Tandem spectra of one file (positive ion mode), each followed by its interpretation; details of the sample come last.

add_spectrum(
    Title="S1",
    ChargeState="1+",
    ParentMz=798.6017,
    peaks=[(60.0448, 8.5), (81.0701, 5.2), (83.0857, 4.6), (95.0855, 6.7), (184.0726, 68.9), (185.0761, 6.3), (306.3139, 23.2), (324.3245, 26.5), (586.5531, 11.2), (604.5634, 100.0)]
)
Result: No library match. No formula scored well. By mass alone: 95.0855 C7H11+, 81.0701 C6H9+, 60.0448 C2H6NO+. RT = 24.5 min

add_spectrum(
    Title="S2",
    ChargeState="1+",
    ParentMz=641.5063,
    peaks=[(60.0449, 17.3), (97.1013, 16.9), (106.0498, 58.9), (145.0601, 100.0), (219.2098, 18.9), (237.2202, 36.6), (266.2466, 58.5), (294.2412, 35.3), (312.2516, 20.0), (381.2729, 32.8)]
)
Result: C36H69N2O7+; most likely C36H68N2O7 as [M+H]+. No structure assigned. Class: Carboxylic acids and derivatives. RT = 24.3 min.
Structure candidates for C36H68N2O7 [M+H]+, most likely first: CC(C)CCCCCCCCCCCC(=O)OC(CCCCCCCCCCC(C)C)CC(=O)NCC(=O)NC(CO)C(=O)O, p=10% | Topostin D (D640), CCCCCCCCCCCCCC(CC(=O)NCC(=O)NC(CO)C(=O)O)OC(=O)CCCCCCCCCCCC(C)C, p=8% | other, p=82%
Peak assignments: 60.0449: C2H6NO+ | 97.1013: C7H13+ | 106.0498: C3H8NO3+ | 145.0601: C5H9N2O3+ | 219.2098: C16H27+ | 237.2202: C16H29O+ | 266.2466: C17H32NO+ | 294.2412: C18H32NO2+ | 312.2516: C18H34NO3+ | 381.2729: C21H37N2O4+

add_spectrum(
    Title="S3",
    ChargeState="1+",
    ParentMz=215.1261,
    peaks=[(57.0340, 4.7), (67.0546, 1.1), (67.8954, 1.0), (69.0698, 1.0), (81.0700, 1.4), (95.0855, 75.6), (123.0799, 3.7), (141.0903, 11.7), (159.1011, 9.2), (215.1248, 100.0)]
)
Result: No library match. Ranked ion formulas (unconfirmed): C11H19O4+ (score 0.50, explains 87%). If right, neutral C11H18O4, [M+H]+. Under C11H19O4+: fragment formulas: 159.1011 C8H15O3+, 141.0903 C8H13O2+, 123.0799 C8H11O+, 95.0855 C7H11+, 57.0340 C3H5O+. RT = 23.5 min

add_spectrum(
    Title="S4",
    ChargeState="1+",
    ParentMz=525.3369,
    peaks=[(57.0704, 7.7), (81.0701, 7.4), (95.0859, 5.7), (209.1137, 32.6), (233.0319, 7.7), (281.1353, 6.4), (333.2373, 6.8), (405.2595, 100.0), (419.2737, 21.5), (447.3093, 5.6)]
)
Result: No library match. No formula scored well. By mass alone: 95.0859 C7H11+, 81.0701 C6H9+, 57.0704 C4H9+. RT = 24.5 min

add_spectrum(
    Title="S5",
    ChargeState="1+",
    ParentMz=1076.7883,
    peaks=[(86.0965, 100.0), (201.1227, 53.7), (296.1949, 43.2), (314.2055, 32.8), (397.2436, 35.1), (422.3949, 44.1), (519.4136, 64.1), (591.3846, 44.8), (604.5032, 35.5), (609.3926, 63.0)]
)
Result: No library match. No formula scored well. By mass alone: 86.0965 C5H12N+. RT = 25.9 min

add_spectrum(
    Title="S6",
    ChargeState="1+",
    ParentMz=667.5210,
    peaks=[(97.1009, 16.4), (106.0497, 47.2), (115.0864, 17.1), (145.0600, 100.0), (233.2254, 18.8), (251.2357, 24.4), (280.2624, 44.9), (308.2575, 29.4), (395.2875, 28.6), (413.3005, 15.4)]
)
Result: C38H71N2O7+; most likely C38H70N2O7 as [M+H]+. No structure assigned. RT = 25.8 min.
Structure candidates for C38H70N2O7 [M+H]+, most likely first: CCCCCCC=CCCCCCCCC(=O)OC(CCCCCCCC)CCCCCCCC(=O)NCC(=O)NC(CO)C(=O)O, p=11% | CC(C)CCCCCCCCC=CCCC(=O)OC(CCCCCCCCCCCC(C)C)CC(=O)NCC(=O)NC(CO)C(=O)O (in silico), p=3% | other, p=86%
Peak assignments: 97.1009: C7H13+ | 106.0497: C3H8NO3+ | 115.0864: C5H11N2O+ | 145.0600: C5H9N2O3+ | 233.2254: C17H29+ | 251.2357: C17H31O+ | 280.2624: C18H34NO+ | 308.2575: C19H34NO2+ | 413.3005: C22H41N2O5+

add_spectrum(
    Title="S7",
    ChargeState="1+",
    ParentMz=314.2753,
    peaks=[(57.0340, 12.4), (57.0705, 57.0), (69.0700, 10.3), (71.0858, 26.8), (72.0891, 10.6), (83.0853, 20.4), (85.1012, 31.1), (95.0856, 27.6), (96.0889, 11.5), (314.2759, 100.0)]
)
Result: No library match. No formula scored well. By mass alone: 95.0856 C7H11+, 85.1012 C6H13+, 83.0853 C6H11+, 71.0858 C5H11+, 69.0700 C5H9+, 57.0340 C3H5O+. RT = 24.6 min

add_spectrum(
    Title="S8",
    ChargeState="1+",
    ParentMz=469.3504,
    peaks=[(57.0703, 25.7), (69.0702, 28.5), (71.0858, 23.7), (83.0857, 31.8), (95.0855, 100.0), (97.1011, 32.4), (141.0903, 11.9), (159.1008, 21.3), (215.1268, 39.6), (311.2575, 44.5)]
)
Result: Tentative composition C27H49O6+. RT = 24.3 min.
Peak assignments: 57.0703: C4H9+ | 69.0702: C5H9+ | 71.0858: C5H11+ | 83.0857: C6H11+ | 95.0855: C7H11+ | 97.1011: C7H13+ | 141.0903: C8H13O2+ | 159.1008: C8H15O3+ | 215.1268: C11H19O4+ | 311.2575: C19H35O3+

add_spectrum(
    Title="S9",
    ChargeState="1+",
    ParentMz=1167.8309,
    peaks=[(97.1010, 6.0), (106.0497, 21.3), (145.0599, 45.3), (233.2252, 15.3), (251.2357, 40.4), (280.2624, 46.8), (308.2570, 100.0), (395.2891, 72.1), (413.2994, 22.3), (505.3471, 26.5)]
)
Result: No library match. No formula scored well. By mass alone: 106.0497 C3H8NO3+, 97.1010 C7H13+. RT = 25.6 min

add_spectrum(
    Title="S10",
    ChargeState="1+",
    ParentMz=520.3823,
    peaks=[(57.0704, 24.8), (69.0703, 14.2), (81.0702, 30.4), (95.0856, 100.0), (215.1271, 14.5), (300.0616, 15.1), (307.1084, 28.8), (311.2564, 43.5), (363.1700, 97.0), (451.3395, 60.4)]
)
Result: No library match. No formula scored well. By mass alone: 95.0856 C7H11+, 81.0702 C6H9+, 69.0703 C5H9+, 57.0704 C4H9+. RT = 22.8 min

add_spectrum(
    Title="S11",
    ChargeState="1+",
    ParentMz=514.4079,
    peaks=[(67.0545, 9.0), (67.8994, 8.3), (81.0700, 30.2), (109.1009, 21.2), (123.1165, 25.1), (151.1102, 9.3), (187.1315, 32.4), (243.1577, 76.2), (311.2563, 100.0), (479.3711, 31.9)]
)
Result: The ion is C29H56NO6+. RT = 22.9 min

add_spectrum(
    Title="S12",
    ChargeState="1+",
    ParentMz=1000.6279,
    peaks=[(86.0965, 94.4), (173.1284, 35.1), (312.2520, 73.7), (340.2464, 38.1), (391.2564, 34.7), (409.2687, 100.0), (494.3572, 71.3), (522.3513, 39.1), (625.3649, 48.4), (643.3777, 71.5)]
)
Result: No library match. No formula scored well. By mass alone: 173.1284 C8H17N2O2+, 86.0965 C5H12N+. RT = 23.5 min

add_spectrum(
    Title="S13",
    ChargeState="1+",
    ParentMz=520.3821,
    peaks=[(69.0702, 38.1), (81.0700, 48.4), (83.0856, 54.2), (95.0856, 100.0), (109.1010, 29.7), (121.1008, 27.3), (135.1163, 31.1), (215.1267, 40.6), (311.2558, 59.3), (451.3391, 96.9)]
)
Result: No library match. No formula scored well. By mass alone: 135.1163 C10H15+, 121.1008 C9H13+, 109.1010 C8H13+, 95.0856 C7H11+, 83.0856 C6H11+, 81.0700 C6H9+, 69.0702 C5H9+. RT = 24.5 min

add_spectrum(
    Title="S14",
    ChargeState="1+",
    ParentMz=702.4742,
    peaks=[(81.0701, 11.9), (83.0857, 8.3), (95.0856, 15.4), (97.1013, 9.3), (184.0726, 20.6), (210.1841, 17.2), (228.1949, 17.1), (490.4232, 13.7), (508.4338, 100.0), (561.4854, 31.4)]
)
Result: Tentative composition C37H68NO11+. RT = 23.6 min.
Peak assignments: 81.0701: C6H9+ | 83.0857: C6H11+ | 95.0856: C7H11+ | 97.1013: C7H13+ | 184.0726: C9H12O4+• | 210.1841: C13H24NO+ | 228.1949: C13H26NO2+ | 490.4232: C31H56NO3+ | 508.4338: C31H58NO4+ | 561.4854: C36H65O4+

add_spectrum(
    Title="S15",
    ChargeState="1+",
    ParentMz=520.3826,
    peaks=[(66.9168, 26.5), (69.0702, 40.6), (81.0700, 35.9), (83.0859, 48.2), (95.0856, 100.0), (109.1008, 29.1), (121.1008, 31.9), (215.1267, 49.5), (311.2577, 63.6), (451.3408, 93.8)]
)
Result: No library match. Ranked ion formulas (unconfirmed): C27H54NO8+ (score 0.41, explains 88%). By mass alone: 121.1008 C9H13+, 109.1008 C8H13+, 95.0856 C7H11+, 83.0859 C6H11+, 81.0700 C6H9+, 69.0702 C5H9+. RT = 23.9 min

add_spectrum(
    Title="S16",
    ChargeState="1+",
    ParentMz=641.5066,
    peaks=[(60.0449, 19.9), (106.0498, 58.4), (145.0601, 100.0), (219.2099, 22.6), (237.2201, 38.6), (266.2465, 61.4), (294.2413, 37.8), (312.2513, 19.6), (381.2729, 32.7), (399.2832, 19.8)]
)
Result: C36H69N2O7+; most likely C36H68N2O7 as [M+H]+. No structure assigned. Class: Carboxylic acids and derivatives. RT = 23.6 min.
Structure candidates for C36H68N2O7 [M+H]+, most likely first: CC(C)CCCCCCCCCCCC(=O)OC(CCCCCCCCCCC(C)C)CC(=O)NCC(=O)NC(CO)C(=O)O, p=10% | Topostin D (D640), CCCCCCCCCCCCCC(CC(=O)NCC(=O)NC(CO)C(=O)O)OC(=O)CCCCCCCCCCCC(C)C, p=8% | other, p=82%
Peak assignments: 60.0449: C2H6NO+ | 106.0498: C3H8NO3+ | 145.0601: C5H9N2O3+ | 219.2099: C16H27+ | 237.2201: C16H29O+ | 266.2465: C17H32NO+ | 294.2413: C18H32NO2+ | 381.2729: C21H37N2O4+

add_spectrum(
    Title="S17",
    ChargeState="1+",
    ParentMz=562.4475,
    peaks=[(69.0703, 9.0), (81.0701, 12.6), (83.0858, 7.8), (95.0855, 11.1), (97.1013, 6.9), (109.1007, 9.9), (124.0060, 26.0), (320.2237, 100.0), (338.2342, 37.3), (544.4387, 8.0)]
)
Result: C31H64NO5S+; most likely C31H63NO5S as [M+H]+. No structure assigned. RT = 24.4 min

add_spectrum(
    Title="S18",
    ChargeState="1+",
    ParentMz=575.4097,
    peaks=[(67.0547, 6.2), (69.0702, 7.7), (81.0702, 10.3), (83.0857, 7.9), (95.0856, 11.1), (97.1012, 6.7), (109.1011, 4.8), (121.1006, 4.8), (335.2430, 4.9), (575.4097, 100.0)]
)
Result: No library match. No formula scored well. By mass alone: 121.1006 C9H13+, 109.1011 C8H13+, 97.1012 C7H13+, 95.0856 C7H11+, 83.0857 C6H11+, 81.0702 C6H9+, 69.0702 C5H9+, 67.0547 C5H7+. RT = 22.7 min

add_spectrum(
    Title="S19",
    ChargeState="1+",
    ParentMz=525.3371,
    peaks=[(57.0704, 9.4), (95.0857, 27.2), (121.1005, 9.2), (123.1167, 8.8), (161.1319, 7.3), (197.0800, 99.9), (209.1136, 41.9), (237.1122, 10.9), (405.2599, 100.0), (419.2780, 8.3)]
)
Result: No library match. No formula scored well. By mass alone: 161.1319 C12H17+, 123.1167 C9H15+, 121.1005 C9H13+, 95.0857 C7H11+, 57.0704 C4H9+. RT = 23.8 min

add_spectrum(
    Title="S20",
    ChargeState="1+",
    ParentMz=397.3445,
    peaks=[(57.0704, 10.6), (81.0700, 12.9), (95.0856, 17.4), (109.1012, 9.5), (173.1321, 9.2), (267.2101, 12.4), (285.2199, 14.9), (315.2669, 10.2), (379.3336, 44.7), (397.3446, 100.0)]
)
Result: The ion is C28H45O+. Class: Steroids and steroid derivatives. RT = 23.7 min.
Peak assignments: 57.0704: C4H9+ | 81.0700: C6H9+ | 95.0856: C7H11+ | 109.1012: C8H13+ | 173.1321: C13H17+ | 267.2101: C20H27+ | 285.2199: C20H29O+ | 315.2669: C22H35O+ (C6H10 lost) | 397.3446: C28H45O+ precursor

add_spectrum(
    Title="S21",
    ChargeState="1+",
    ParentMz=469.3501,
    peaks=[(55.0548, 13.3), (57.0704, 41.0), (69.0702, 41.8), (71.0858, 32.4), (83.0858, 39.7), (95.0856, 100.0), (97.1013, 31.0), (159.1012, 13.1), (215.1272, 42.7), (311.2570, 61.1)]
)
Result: Tentative composition C27H49O6+. RT = 25.2 min.
Peak assignments: 55.0548: C4H7+ | 57.0704: C4H9+ | 69.0702: C5H9+ | 71.0858: C5H11+ | 83.0858: C6H11+ | 95.0856: C7H11+ | 97.1013: C7H13+ | 159.1012: C8H15O3+ | 215.1272: C11H19O4+ | 311.2570: C19H35O3+

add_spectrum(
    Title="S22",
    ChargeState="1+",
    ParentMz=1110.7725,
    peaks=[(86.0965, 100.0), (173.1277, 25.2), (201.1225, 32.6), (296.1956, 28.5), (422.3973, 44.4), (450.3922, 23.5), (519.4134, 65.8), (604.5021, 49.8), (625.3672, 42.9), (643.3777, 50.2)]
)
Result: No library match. No formula scored well. By mass alone: 86.0965 C5H12N+. RT = 23.6 min

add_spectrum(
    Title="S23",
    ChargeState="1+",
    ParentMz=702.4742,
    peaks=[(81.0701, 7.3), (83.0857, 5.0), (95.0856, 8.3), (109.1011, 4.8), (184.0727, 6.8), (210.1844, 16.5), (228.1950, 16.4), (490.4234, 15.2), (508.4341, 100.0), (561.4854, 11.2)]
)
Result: Tentative composition C37H68NO11+. RT = 22.7 min.
Peak assignments: 81.0701: C6H9+ | 83.0857: C6H11+ | 95.0856: C7H11+ | 109.1011: C8H13+ | 210.1844: C13H24NO+ | 228.1950: C13H26NO2+ | 490.4234: C31H56NO3+ | 508.4341: C31H58NO4+ | 561.4854: C36H65O4+

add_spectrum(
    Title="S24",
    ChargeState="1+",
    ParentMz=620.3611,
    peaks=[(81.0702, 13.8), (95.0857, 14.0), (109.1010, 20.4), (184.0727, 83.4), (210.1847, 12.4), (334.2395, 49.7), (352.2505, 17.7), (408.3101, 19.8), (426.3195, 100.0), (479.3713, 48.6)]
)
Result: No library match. No formula scored well. By mass alone: 109.1010 C8H13+, 95.0857 C7H11+, 81.0702 C6H9+. RT = 22.8 min

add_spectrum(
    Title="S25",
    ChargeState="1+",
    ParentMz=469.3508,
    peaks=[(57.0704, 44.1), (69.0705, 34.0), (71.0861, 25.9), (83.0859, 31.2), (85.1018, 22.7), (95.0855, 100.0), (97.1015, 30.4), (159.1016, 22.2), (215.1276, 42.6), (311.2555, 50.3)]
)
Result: Tentative composition C27H49O6+. RT = 23.9 min.
Peak assignments: 57.0704: C4H9+ | 69.0705: C5H9+ | 71.0861: C5H11+ | 83.0859: C6H11+ | 85.1018: C6H13+ | 95.0855: C7H11+ | 97.1015: C7H13+ | 159.1016: C8H15O3+ | 215.1276: C11H19O4+

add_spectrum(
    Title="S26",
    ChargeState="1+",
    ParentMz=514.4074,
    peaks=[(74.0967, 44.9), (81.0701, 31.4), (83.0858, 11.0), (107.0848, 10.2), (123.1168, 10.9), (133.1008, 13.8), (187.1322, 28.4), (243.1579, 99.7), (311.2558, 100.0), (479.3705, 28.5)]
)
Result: The ion is C29H56NO6+. RT = 24.4 min.
Peak assignments: 81.0701: C6H9+ | 83.0858: C6H11+ | 107.0848: C8H11+ | 123.1168: C9H15+ | 133.1008: C10H13+ | 187.1322: C10H19O3+ | 243.1579: C13H23O4+

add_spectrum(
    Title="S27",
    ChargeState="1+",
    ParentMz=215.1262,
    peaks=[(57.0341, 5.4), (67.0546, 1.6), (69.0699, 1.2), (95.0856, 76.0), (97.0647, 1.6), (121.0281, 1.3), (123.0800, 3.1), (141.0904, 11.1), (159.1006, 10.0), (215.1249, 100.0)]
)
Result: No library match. Ranked ion formulas (unconfirmed): C11H19O4+ (score 0.68, explains 64%). If right, neutral C11H18O4, [M+H]+. Under C11H19O4+: fragment formulas: 159.1006 C8H15O3+, 141.0904 C8H13O2+, 123.0800 C8H11O+, 95.0856 C7H11+, 57.0341 C3H5O+. RT = 23.8 min

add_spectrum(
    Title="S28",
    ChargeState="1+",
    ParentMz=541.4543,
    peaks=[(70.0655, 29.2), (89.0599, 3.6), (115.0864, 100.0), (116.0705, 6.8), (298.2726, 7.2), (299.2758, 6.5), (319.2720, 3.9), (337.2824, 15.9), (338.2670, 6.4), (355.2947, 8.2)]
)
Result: C31H61N2O5+; most likely C31H60N2O5 as [M+H]+. No structure assigned. Class: Carboxylic acids and derivatives. RT = 23.6 min.
Structure candidates for C31H60N2O5 [M+H]+, most likely first: 5-amino-2-(8-undecanoyloxypentadecanoylamino)pentanoic acid, CCCCCCCCCCC(=O)OC(CCCCCCC)CCCCCCC(=O)NC(CCCN)C(=O)O, p=30% | 5-amino-2-(8-dodecanoyloxytetradecanoylamino)pentanoic acid, CCCCCCCCCCCC(=O)OC(CCCCCC)CCCCCCC(=O)NC(CCCN)C(=O)O, p=8% | other, p=62%
Peak assignments: 70.0655: C4H8N+ | 115.0864: C5H11N2O+ | 116.0705: C5H10NO2+ | 298.2726: C18H36NO2+ | 355.2947: C20H39N2O3+

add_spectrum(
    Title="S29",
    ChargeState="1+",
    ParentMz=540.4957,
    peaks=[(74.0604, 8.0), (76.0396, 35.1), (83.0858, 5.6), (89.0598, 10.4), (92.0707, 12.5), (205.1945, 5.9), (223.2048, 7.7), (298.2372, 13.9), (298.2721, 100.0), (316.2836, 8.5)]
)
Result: The ion is C33H66NO4+. RT = 25.6 min

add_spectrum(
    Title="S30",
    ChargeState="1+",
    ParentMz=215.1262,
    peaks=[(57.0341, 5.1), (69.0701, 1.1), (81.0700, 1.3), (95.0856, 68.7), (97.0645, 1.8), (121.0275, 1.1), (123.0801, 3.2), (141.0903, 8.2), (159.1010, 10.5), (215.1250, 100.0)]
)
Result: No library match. Ranked ion formulas (unconfirmed): C11H19O4+ (score 0.80, explains 78%). If right, neutral C11H18O4, [M+H]+. Under C11H19O4+: fragments: 159.1010 C8H15O3+, 141.0903 C8H13O2+, 123.0801 C8H11O+, 95.0856 C7H11+, 57.0341 C3H5O+. RT = 23.0 min

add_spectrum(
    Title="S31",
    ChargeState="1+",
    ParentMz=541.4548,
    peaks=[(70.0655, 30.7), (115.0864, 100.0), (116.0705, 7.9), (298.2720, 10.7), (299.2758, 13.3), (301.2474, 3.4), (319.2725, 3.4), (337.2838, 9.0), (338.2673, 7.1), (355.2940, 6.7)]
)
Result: C31H61N2O5+; most likely C31H60N2O5 as [M+H]+. No structure assigned. RT = 24.0 min.
Structure candidates for C31H60N2O5 [M+H]+, most likely first: 5-amino-2-(8-undecanoyloxypentadecanoylamino)pentanoic acid, CCCCCCCCCCC(=O)OC(CCCCCCC)CCCCCCC(=O)NC(CCCN)C(=O)O, p=30% | 5-amino-2-(8-dodecanoyloxytetradecanoylamino)pentanoic acid, CCCCCCCCCCCC(=O)OC(CCCCCC)CCCCCCC(=O)NC(CCCN)C(=O)O, p=8% | other, p=62%
Peak assignments: 70.0655: C4H8N+ | 115.0864: C5H11N2O+ | 116.0705: C5H10NO2+ | 337.2838: C20H37N2O2+ | 338.2673: C20H36NO3+ | 355.2940: C20H39N2O3+

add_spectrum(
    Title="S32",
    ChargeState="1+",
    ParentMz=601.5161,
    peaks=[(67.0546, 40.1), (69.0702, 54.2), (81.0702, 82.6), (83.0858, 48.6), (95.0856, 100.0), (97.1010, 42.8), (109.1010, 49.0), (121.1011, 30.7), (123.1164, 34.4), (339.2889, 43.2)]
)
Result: C39H69O4+; most likely C39H70O5 as [M+H-H2O]+. No structure assigned. RT = 23.9 min.
Peak assignments: 67.0546: C5H7+ | 69.0702: C5H9+ | 81.0702: C6H9+ | 83.0858: C6H11+ | 95.0856: C7H11+ | 97.1010: C7H13+ | 109.1010: C8H13+ | 121.1011: C9H13+ | 123.1164: C9H15+ | 339.2889: C21H39O3+

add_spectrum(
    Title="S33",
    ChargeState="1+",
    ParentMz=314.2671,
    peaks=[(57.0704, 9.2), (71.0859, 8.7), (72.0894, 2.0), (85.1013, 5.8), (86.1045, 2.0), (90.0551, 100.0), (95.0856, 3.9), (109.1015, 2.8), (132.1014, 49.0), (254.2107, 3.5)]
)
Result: C18H36NO3+; most likely C18H35NO3 as [M+H]+. No structure assigned. RT = 23.4 min.
Structure candidates for C18H35NO3 [M+H]+, most likely first: 2-(pentadecanoylamino)propanoic acid, CCCCCCCCCCCCCCC(=O)NC(C)C(=O)O, p=21% | 2-(dodecanoylamino)-4-methylpentanoic acid, CCCCCCCCCCCC(=O)NC(CC(C)C)C(=O)O, p=5% | other, p=74%
Peak assignments: 57.0704: C4H9+ | 71.0859: C5H11+ | 85.1013: C6H13+ | 90.0551: C3H8NO2+ | 132.1014: C6H14NO2+

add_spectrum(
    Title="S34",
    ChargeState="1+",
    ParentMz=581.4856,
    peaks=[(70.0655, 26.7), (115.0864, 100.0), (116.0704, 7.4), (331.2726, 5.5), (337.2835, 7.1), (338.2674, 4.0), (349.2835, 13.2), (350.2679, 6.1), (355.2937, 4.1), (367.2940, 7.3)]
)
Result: [M+H]+ of C34H64N2O5; a weak lead is CCCCCCC=CCCCCCCCC(=O)OC(CCCCCC)CCCCCC(=O)NC(CCCN)C(=O)O or something close to it. Class: Carboxylic acids and derivatives. RT = 25.1 min.
Structure candidates for C34H64N2O5 [M+H]+, most likely first: CCCCCC=CCCCCCCCC(=O)OC(CCCCCC)CCCCCCC(=O)NC(CCCN)C(=O)O, p=7% | CCCCCCCCCC=CC(CCCCCCC(=O)NC(CCCN)C(=O)O)OC(=O)CCCCCCCCC, p=5% | CCCCCCC=CCCCCCCCC(=O)OC(CCCCCC)CCCCCC(=O)NC(CCCN)C(=O)O, p=3% | CCCCC=CCCCCCCCC(=O)OC(CCCCCCC)CCCCCCC(=O)NC(CCCN)C(=O)O, p=3% | other, p=82%
Peak assignments: 70.0655: C4H8N+ | 115.0864: C5H11N2O+ | 116.0704: C5H10NO2+ | 337.2835: C20H37N2O2+ | 349.2835: C21H37N2O2+ | 350.2679: C21H36NO3+ | 355.2937: C20H39N2O3+ | 367.2940: C21H39N2O3+

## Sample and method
Species: Polaribacter dokdonensis
Instrument: Q Exactive Plus
Preparation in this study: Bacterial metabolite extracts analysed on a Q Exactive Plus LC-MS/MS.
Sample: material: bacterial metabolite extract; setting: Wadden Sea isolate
Project: microbeMASST submission MPI Bremen
